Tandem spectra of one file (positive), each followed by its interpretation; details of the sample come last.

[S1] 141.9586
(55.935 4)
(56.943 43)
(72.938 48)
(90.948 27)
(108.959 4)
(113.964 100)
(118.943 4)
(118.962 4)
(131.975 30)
Reads as inorganic or metal-containing ion. Retention 66 s.

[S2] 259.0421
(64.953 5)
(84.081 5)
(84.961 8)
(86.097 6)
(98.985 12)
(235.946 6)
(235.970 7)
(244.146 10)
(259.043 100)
Reads as inorganic or metal-containing ion. Retention 59 s.

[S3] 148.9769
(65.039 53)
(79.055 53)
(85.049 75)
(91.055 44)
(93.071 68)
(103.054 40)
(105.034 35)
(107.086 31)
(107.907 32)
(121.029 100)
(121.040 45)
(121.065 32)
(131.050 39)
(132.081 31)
Not annotated. Retention 59 s.

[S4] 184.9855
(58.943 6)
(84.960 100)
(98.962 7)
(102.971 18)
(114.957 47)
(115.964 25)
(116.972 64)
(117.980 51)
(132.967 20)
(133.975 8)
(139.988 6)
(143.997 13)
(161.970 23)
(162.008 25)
Reads as inorganic or metal-containing ion. Retention 66 s.

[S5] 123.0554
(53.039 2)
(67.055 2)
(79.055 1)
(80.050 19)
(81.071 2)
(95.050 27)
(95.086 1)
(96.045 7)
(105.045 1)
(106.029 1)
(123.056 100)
Fragment formulas: 96.045 C5H6NO+, 80.050 C5H6N+, 67.055 C5H7+. The ion is C6H7N2O+. Retention 62 s.

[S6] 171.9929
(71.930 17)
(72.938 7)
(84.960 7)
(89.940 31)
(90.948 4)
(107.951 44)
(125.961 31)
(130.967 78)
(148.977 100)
Reads as inorganic or metal-containing ion. Retention 60 s.

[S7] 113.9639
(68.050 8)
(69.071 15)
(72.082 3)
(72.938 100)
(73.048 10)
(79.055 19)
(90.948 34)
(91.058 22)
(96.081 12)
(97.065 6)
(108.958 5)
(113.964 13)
Reads as iron adduct ion (FeC2H4NO+). Retention 61 s.

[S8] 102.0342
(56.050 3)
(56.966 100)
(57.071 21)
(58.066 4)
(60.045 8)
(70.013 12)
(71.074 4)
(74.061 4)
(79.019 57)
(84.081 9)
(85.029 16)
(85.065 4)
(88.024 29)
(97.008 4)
Not annotated. Retention 62 s.

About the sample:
Organism or sample type: Mus musculus
MS platform: Q Exactive Plus
Health: influenza
Treatment: influenza A virus infection
Method: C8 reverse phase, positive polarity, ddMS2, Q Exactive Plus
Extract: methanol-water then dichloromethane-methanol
Latitude and longitude as deposited: 35.19 N, 97.44 W
Material: lung tissue
Study: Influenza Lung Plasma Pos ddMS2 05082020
